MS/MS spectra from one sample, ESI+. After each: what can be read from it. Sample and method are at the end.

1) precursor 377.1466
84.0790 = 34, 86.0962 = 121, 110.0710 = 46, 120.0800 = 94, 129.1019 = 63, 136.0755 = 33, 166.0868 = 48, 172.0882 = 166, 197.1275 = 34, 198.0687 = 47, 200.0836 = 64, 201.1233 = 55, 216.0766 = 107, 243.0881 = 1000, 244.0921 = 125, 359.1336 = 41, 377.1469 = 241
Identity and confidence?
Likely Riboflavin, Cc1cc2nc3c(=O)[nH]c(=O)nc-3n(CC(O)C(O)C(O)CO)c2cc1C (C17H20N4O6, [M+H]+). Class: Pteridines and derivatives. Retention time: 3.8 min.
Annotated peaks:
  86.0962: C5H12N+
  110.0710: C5H8N3+
  120.0800: C8H10N+
  129.1019: C6H13N2O+
  166.0868: C9H12NO2+
  172.0882: C12H12O+•
  201.1233: C9H17N2O3+ (loss of C8H4N2O3)
  216.0766: C11H10N3O2+ (loss of C6H11NO4)
  243.0881: C12H11N4O2+ (loss of C5H10O4)
  359.1336: C17H19N4O5+ (loss of H2O)
  377.1469: C17H21N4O6+ (precursor)
Ranked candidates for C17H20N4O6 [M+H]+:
  Riboflavin, Cc1cc2nc3c(=O)[nH]c(=O)nc-3n(CC(O)C(O)C(O)CO)c2cc1C 0.90
  other 0.10

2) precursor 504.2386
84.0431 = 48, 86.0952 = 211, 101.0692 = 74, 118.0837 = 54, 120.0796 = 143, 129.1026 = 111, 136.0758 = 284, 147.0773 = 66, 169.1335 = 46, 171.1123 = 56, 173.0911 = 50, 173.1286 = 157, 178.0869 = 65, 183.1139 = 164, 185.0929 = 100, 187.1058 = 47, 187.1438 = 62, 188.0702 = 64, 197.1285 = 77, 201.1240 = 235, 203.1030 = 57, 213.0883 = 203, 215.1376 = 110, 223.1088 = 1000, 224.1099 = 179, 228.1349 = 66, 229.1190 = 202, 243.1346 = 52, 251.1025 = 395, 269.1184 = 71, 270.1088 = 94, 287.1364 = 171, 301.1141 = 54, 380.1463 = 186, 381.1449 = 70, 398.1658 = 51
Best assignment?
Fragments with one fitting formula: 173.0911 C7H13N2O3+, 136.0758 C8H10NO+, 129.1026 C6H13N2O+. Possible markers: 136.0758 (tyrosine immonium). Retention time: 3.9 min.

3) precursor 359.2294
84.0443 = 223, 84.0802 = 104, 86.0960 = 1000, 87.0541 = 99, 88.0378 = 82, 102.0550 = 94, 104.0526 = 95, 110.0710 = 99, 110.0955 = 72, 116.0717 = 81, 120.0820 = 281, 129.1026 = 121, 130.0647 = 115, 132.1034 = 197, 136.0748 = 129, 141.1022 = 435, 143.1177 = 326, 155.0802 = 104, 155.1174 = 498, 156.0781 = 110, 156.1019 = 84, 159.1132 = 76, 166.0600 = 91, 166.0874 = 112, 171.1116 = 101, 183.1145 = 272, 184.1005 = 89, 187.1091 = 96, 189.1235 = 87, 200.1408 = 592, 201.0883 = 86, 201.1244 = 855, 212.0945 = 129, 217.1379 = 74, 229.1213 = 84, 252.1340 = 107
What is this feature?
[M+H]+ of C16H30N4O5; a weak lead is Asn-Ile-Leu, CCC(C)C(NC(=O)C(N)CC(N)=O)C(=O)NC(CC(C)C)C(=O)O or something close to it. Retention time: 3.8 min.
Annotated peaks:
  84.0443: C4H6NO+
  84.0802: C5H10N+
  86.0960: C5H12N+
  102.0550: C4H8NO2+
  110.0710: C5H8N3+
  110.0955: C7H12N+
  129.1026: C6H13N2O+
  130.0647: C9H8N+
  136.0748: C8H10NO+
  141.1022: C7H13N2O+
  143.1177: C7H15N2O+
  155.1174: C8H15N2O+
  156.1019: C8H14NO2+
  159.1132: C7H15N2O2+
  189.1235: C8H17N2O3+ (loss of C8H14N2O2)
  212.0945: C13H12N2O+•

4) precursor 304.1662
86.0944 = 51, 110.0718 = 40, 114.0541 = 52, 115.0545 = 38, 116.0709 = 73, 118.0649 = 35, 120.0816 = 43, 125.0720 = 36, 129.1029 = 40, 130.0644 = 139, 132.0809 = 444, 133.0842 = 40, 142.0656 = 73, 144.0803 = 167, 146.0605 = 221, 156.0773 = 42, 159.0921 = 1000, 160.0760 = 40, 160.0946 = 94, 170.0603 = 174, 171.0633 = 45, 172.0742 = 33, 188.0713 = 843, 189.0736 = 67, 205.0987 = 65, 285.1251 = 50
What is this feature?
[M+H]+ of C16H21N3O3; a weak lead is Val-trp, CC(C)C(N)C(=O)NC(Cc1c[nH]c2ccccc12)C(=O)O or something close to it. Class: Carboxylic acids and derivatives. Retention time: 3.8 min.
Annotated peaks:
  114.0541: C5H8NO2+ (loss of C11H14N2O)
  116.0709: C5H10NO2+ (loss of C11H12N2O)
  120.0816: C8H10N+ (loss of C8H12N2O3)
  130.0644: C9H8N+ (loss of C7H14N2O3)
  132.0809: C9H10N+ (loss of C7H12N2O3)
  142.0656: C10H8N+ (loss of C6H14N2O3)
  144.0803: C10H10N+ (loss of C6H12N2O3)
  146.0605: C9H8NO+ (loss of C7H14N2O2)
  156.0773: C6H10N3O2+ (loss of C10H12O)
  159.0921: C10H11N2+ (loss of C6H11NO3)
  160.0760: C10H10NO+ (loss of C6H12N2O2)
  170.0603: C11H8NO+ (loss of C5H14N2O2)
  188.0713: C11H10NO2+ (loss of C5H12N2O)
Ranked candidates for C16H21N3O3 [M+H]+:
  Val-trp, CC(C)C(N)C(=O)NC(Cc1c[nH]c2ccccc12)C(=O)O 0.60
  2-(2-aminopentanoylamino)-3-(1H-indol-3-yl)propanoic acid, CCCC(N)C(=O)NC(Cc1c[nH]c2ccccc12)C(=O)O 0.07
  tryptophylvaline, CC(C)C(NC(=O)C(N)Cc1c[nH]c2ccccc12)C(=O)O 0.04
  other 0.29

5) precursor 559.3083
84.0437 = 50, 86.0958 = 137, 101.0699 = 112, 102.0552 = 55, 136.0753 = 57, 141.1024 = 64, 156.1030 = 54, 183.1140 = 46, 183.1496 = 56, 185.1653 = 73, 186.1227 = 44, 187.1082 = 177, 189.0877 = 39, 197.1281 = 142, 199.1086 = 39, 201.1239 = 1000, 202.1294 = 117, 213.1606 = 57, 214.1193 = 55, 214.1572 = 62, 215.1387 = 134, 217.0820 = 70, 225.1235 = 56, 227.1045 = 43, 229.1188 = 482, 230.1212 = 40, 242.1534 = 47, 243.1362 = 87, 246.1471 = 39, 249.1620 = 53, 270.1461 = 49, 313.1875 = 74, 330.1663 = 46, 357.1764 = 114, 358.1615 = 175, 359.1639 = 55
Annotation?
Ion formula probably C24H43N6O9+. Retention time: 3.9 min.
Annotated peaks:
  84.0437: C4H6NO+
  86.0958: C5H12N+
  102.0552: C4H8NO2+
  136.0753: C8H10NO+
  141.1024: C7H13N2O+
  183.1496: C10H19N2O+
  185.1653: C10H21N2O+
  186.1227: C8H16N3O2+
  187.1082: C8H15N2O3+
  197.1281: C10H17N2O2+
  201.1239: C9H17N2O3+
  213.1606: C11H21N2O2+
  214.1193: C9H16N3O3+
  215.1387: C10H19N2O3+
  225.1235: C11H17N2O3+
  227.1045: C11H11N6+
  242.1534: C16H20NO+
  313.1875: C14H25N4O4+
  330.1663: C14H24N3O6+
  357.1764: C15H25N4O6+
  358.1615: C15H24N3O7+

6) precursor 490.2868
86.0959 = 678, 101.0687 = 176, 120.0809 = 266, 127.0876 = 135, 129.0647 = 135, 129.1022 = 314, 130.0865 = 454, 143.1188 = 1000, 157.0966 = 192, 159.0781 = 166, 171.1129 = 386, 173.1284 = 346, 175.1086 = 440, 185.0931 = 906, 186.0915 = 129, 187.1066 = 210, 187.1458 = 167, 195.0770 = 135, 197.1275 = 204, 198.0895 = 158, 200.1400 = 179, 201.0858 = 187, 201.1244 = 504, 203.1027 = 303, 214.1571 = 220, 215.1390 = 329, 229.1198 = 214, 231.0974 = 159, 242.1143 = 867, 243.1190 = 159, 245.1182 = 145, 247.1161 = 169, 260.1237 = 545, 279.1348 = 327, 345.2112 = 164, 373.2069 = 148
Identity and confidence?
Ion C21H40N5O8+, likely [M+H]+ of C21H39N5O8; structure open. Class: Polypeptides. A better scan would help confirm this. Retention time: 3.6 min.
Annotated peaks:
  86.0959: C5H12N+
  120.0809: C8H10N+
  129.1022: C6H13N2O+
  130.0865: C6H12NO2+
  157.0966: C7H13N2O2+
  159.0781: C9H9N3+•
  171.1129: C8H15N2O2+
  173.1284: C8H17N2O2+
  175.1086: C7H15N2O3+
  186.0915: C12H12NO+
  195.0770: C9H11N2O3+
  197.1275: C10H17N2O2+
  200.1400: C9H18N3O2+
  203.1027: C8H15N2O4+
  215.1390: C10H19N2O3+
  229.1198: C13H15N3O+•
  231.0974: C9H15N2O5+
  242.1143: C10H16N3O4+
  245.1182: C15H17O3+
  260.1237: C10H18N3O5+
  345.2112: C15H29N4O5+ (loss of C6H11NO3)
  373.2069: C16H29N4O6+ (loss of C5H11NO2)

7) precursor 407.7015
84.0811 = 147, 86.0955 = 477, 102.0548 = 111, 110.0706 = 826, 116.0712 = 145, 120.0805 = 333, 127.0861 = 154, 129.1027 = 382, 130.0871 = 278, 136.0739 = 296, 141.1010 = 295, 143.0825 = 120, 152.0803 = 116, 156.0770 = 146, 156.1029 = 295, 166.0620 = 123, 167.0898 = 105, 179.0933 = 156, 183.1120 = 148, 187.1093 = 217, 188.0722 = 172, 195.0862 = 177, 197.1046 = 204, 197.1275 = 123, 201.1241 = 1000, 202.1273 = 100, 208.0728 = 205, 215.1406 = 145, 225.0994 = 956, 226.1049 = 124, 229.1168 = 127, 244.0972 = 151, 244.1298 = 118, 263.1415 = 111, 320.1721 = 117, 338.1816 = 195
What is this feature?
Fragments with one fitting formula: 129.1027 C6H13N2O+, 120.0805 C8H10N+, 116.0712 C5H10NO2+, 110.0706 C5H8N3+, 102.0548 C4H8NO2+, 86.0955 C5H12N+, 84.0811 C5H10N+. Possible markers: 120.0805 (phenylalanine immonium), 110.0706 (histidine immonium), 86.0955 (leucine or isoleucine immonium). Retention time: 3.6 min.

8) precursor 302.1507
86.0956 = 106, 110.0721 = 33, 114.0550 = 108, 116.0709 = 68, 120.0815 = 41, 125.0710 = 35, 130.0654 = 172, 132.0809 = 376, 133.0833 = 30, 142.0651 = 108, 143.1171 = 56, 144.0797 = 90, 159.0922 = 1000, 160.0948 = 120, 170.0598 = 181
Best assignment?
Likely trp-pro, NC(Cc1c[nH]c2ccccc12)C(=O)N1CCCC1C(=O)O or a close isomer (C16H19N3O3, [M+H]+). Class: Carboxylic acids and derivatives. Retention time: 3.8 min.
Annotated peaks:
  86.0956: C5H12N+
  114.0550: C5H8NO2+ (loss of C11H12N2O)
  116.0709: C5H10NO2+ (loss of C11H10N2O)
  120.0815: C8H10N+ (loss of C8H10N2O3)
  130.0654: C9H8N+ (loss of C7H12N2O3)
  132.0809: C9H10N+ (loss of C7H10N2O3)
  142.0651: C10H8N+ (loss of C6H12N2O3)
  143.1171: C7H15N2O+ (loss of C9H5NO2)
  144.0797: C10H10N+ (loss of C6H10N2O3)
  159.0922: C10H11N2+ (loss of C6H9NO3)
  170.0598: C11H8NO+ (loss of C5H12N2O2)
Ranked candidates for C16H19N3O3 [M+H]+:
  trp-pro, NC(Cc1c[nH]c2ccccc12)C(=O)N1CCCC1C(=O)O 0.84
  other 0.16

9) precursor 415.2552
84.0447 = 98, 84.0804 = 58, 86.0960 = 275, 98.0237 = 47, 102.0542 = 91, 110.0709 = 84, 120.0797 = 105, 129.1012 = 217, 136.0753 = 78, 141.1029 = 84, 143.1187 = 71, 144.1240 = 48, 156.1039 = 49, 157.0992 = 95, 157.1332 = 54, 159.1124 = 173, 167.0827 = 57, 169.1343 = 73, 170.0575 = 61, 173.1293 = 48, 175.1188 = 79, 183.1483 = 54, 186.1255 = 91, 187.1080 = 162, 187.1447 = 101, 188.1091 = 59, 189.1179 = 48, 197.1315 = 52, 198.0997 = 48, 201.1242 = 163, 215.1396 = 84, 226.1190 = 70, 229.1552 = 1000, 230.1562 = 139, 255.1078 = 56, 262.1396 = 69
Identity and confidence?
[M+H]+ of C19H34N4O6; a weak lead is CCC(C)C(NC(=O)C1CCCN1C(=O)C(NC(=O)C(N)CO)C(C)C)C(=O)O or something close to it. Retention time: 3.7 min.
Annotated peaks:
  84.0447: C4H6NO+
  84.0804: C5H10N+
  86.0960: C5H12N+
  98.0237: C4H4NO2+
  102.0542: C4H8NO2+
  110.0709: C5H8N3+
  136.0753: C8H10NO+
  141.1029: C7H13N2O+
  143.1187: C7H15N2O+
  157.1332: C8H17N2O+
  159.1124: C7H15N2O2+
  169.1343: C9H17N2O+
  173.1293: C8H17N2O2+
  175.1188: C6H15N4O2+
  183.1483: C10H19N2O+
  187.1080: C8H15N2O3+
  187.1447: C9H19N2O2+
  197.1315: C15H17+
  201.1242: C9H17N2O3+
  215.1396: C10H19N2O3+
  226.1190: C10H16N3O3+ (loss of C9H19NO3)
  229.1552: C11H21N2O3+ (loss of C8H14N2O3)
  255.1078: C10H15N4O4+ (loss of C9H20O2)
  262.1396: C10H20N3O5+ (loss of C9H15NO)
Ranked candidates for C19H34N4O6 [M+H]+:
  CCC(C)C(NC(=O)C1CCCN1C(=O)C(NC(=O)C(N)CO)C(C)C)C(=O)O 0.26
  CC(C)CC(NC(=O)C1CCCN1C(=O)C(NC(=O)C(N)CO)C(C)C)C(=O)O (in silico) 0.06
  other 0.68

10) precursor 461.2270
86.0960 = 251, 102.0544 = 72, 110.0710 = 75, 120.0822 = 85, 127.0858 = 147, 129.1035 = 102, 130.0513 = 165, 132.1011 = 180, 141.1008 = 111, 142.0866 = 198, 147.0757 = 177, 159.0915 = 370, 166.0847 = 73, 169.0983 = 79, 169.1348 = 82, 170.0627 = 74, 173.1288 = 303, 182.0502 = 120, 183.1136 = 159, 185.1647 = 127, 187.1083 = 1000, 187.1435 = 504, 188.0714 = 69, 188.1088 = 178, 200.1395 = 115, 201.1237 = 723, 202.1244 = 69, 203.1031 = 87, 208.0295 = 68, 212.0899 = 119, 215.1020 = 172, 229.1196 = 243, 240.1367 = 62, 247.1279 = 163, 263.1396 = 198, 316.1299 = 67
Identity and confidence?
Ion C19H33N4O9+, likely [M+H]+ of C19H32N4O9; structure open. Retention time: 3.7 min.
Annotated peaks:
  86.0960: C5H12N+
  102.0544: C4H8NO2+
  110.0710: C5H8N3+
  127.0858: C6H11N2O+
  132.1011: C6H14NO2+
  142.0866: C7H12NO2+
  147.0757: C5H11N2O3+
  159.0915: C10H11N2+
  173.1288: C8H17N2O2+
  183.1136: C9H15N2O2+
  185.1647: C10H21N2O+
  187.1083: C8H15N2O3+
  187.1435: C9H19N2O2+
  188.0714: C11H10NO2+
  200.1395: C9H18N3O2+
  201.1237: C9H17N2O3+
  203.1031: C8H15N2O4+
  215.1020: C9H15N2O4+
  229.1196: C13H15N3O+•
  247.1279: C10H19N2O5+
  263.1396: C14H19N2O3+ (loss of C5H14N2O6)
  316.1299: C16H18N3O4+ (loss of C3H15NO5)

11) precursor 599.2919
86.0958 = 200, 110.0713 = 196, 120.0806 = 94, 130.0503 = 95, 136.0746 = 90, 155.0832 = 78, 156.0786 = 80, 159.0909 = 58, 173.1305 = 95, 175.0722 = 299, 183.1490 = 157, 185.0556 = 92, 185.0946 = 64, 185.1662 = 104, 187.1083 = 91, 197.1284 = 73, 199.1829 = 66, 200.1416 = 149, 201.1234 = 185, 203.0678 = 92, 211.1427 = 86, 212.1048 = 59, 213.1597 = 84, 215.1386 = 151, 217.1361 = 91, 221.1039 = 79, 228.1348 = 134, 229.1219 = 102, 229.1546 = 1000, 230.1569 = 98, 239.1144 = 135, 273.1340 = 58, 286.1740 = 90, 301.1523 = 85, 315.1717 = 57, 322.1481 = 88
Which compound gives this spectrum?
Fragments with one fitting formula: 159.0909 C10H11N2+, 130.0503 C5H8NO3+, 120.0806 C8H10N+, 86.0958 C5H12N+. Possible markers: 86.0958 (leucine or isoleucine immonium). Retention time: 3.9 min.

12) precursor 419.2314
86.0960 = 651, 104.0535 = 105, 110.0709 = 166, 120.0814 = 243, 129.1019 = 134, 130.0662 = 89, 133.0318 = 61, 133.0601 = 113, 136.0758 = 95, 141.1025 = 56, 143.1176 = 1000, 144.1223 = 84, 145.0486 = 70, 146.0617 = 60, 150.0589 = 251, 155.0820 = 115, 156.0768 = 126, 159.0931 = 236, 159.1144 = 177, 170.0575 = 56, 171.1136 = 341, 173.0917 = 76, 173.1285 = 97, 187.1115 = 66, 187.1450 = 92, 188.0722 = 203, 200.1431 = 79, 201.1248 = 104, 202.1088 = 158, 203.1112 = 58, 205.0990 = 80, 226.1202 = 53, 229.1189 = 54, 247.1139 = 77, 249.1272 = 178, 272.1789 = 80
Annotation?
Ion C18H35N4O5S+, likely [M+H]+ of C18H34N4O5S; structure open. A better scan would help confirm this. Retention time: 3.9 min.
Annotated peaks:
  86.0960: C5H12N+
  104.0535: C4H10NS+
  110.0709: C5H8N3+
  120.0814: C8H10N+
  129.1019: C6H13N2O+
  133.0318: C5H9O2S+
  133.0601: C4H9N2O3+
  136.0758: C8H10NO+
  141.1025: C7H13N2O+
  143.1176: C7H15N2O+
  145.0486: C6H9O4+
  150.0589: C5H12NO2S+
  155.0820: C7H11N2O2+
  156.0768: C6H10N3O2+
  171.1136: C8H15N2O2+
  173.0917: C7H13N2O3+
  173.1285: C8H17N2O2+
  187.1115: C13H15O+
  187.1450: C9H19N2O2+
  200.1431: C14H18N+
  202.1088: C12H14N2O+•
  229.1189: C10H17N2O4+ (loss of C8H18N2OS)
  247.1139: C15H19OS+ (loss of C3H16N4O4)
  249.1272: C10H21N2O3S+ (loss of C8H14N2O2)
  272.1789: C13H26N3OS+ (loss of C5H9NO4)
Ranked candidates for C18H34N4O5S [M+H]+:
  CSCCC(NC(=O)C(C)N)C(=O)NC(C(=O)NC(C(=O)O)C(C)C)C(C)C (in silico) 0.10
  other 0.90

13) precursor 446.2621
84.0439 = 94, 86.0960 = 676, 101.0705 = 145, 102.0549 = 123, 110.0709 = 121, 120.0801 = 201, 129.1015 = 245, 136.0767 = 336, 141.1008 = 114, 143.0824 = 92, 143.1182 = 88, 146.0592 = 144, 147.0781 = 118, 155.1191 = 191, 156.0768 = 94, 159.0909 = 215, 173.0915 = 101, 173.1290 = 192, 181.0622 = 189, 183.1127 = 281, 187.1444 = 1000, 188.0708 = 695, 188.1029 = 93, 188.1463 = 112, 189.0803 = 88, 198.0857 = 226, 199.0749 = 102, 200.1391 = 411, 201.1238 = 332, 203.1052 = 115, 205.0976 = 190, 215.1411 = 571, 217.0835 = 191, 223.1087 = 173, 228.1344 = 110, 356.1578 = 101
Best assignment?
Ion C19H36N5O7+, likely [M+H]+ of C19H35N5O7; structure open. A better scan would help confirm this. Retention time: 3.6 min.
Annotated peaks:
  84.0439: C4H6NO+
  86.0960: C5H12N+
  101.0705: C4H9N2O+
  102.0549: C4H8NO2+
  110.0709: C5H8N3+
  120.0801: C8H10N+
  129.1015: C6H13N2O+
  143.0824: C6H11N2O2+
  143.1182: C7H15N2O+
  146.0592: C9H8NO+
  147.0781: C8H9N3+•
  156.0768: C6H10N3O2+
  159.0909: C10H11N2+
  173.0915: C7H13N2O3+
  173.1290: C8H17N2O2+
  183.1127: C9H15N2O2+
  187.1444: C9H19N2O2+
  188.0708: C11H10NO2+
  188.1029: C7H14N3O3+
  199.0749: C13H11O2+
  200.1391: C9H18N3O2+
  201.1238: C9H17N2O3+
  203.1052: C11H13N3O+•
  205.0976: C11H13N2O2+
  215.1411: C13H17N3+•
  217.0835: C11H11N3O2+•
  223.1087: C11H15N2O3+
  228.1344: C10H18N3O3+
  356.1578: C16H24N2O7+•

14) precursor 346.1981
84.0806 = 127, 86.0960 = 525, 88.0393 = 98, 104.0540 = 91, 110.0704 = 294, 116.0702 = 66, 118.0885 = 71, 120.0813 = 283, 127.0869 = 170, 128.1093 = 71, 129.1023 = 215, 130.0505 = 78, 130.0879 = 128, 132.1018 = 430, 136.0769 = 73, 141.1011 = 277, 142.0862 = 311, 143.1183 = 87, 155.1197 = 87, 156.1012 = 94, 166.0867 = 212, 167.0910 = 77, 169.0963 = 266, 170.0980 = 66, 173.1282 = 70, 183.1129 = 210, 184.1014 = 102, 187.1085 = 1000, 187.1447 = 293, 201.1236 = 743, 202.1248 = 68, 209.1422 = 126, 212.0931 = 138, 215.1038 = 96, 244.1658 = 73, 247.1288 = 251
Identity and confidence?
[M+H]+ of C15H27N3O6; a weak lead is Leu-Asp-Val, CC(C)CC(N)C(=O)NC(CC(=O)O)C(=O)NC(C(=O)O)C(C)C or something close to it. Retention time: 3.6 min.
Annotated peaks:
  84.0806: C5H10N+
  86.0960: C5H12N+
  88.0393: C3H6NO2+
  110.0704: C5H8N3+
  116.0702: C5H10NO2+
  120.0813: C8H10N+
  127.0869: C6H11N2O+
  129.1023: C6H13N2O+
  130.0505: C5H8NO3+
  132.1018: C6H14NO2+
  142.0862: C7H12NO2+
  143.1183: C7H15N2O+
  156.1012: C8H14NO2+ (loss of C7H14N2O4)
  166.0867: C9H12NO2+ (loss of C6H16N2O4)
  169.0963: C8H13N2O2+ (loss of C7H15NO4)
  173.1282: C8H17N2O2+ (loss of C7H11NO4)
  183.1129: C9H15N2O2+ (loss of C6H13NO4)
  187.1085: C8H15N2O3+ (loss of C7H13NO3)
  187.1447: C9H19N2O2+ (loss of C6H9NO4)
  201.1236: C9H17N2O3+ (loss of C6H11NO3)
  244.1658: C11H22N3O3+ (loss of C4H6O3)
  247.1288: C10H19N2O5+ (loss of C5H9NO)

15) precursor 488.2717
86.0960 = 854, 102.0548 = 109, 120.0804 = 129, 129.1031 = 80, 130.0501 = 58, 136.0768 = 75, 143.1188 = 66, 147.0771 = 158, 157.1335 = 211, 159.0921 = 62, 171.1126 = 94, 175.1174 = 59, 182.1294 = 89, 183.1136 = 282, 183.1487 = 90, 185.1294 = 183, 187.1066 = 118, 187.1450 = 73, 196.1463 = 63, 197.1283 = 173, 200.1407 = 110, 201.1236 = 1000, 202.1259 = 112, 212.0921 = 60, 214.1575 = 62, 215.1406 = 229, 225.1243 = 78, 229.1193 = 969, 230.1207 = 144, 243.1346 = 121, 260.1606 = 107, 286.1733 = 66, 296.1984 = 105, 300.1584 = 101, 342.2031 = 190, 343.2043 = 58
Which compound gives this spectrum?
Ion formula probably C21H38N5O8+. Retention time: 3.7 min.
Annotated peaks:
  86.0960: C5H12N+
  102.0548: C4H8NO2+
  120.0804: C8H10N+
  129.1031: C6H13N2O+
  130.0501: C5H8NO3+
  143.1188: C7H15N2O+
  147.0771: C5H11N2O3+
  157.1335: C8H17N2O+
  159.0921: C10H11N2+
  171.1126: C8H15N2O2+
  182.1294: C9H16N3O+
  183.1136: C9H15N2O2+
  183.1487: C10H19N2O+
  185.1294: C9H17N2O2+
  187.1450: C9H19N2O2+
  197.1283: C10H17N2O2+
  201.1236: C9H17N2O3+
  215.1406: C13H17N3+•
  225.1243: C11H17N2O3+
  229.1193: C10H17N2O4+
  243.1346: C11H19N2O4+
  260.1606: C11H22N3O4+
  286.1733: C8H24N5O6+
  300.1584: C18H22NO3+ (loss of C3H16N4O5)
  342.2031: C16H28N3O5+ (loss of C5H10N2O3)

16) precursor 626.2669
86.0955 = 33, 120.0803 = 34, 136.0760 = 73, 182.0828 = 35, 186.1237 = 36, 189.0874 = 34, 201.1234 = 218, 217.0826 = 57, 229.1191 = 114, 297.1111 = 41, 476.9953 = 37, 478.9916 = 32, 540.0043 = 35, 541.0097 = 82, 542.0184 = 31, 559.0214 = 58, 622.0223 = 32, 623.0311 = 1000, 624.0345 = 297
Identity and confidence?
Composition C27H40N5O12+; not identified further. A better scan would help confirm this. Much of the strong signal is not assigned to this ion. Retention time: 3.8 min.

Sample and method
Source: Kyphosus vaigiensis
MS platform: maXis
Preparation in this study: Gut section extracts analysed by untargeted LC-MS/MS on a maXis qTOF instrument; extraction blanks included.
This injection: treatment: Sargassum diet; material: gut (foregut or midgut); setting: farmed
Dataset: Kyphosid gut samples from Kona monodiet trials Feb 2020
Keywords: fish, seaweed, digestion, metabolomics
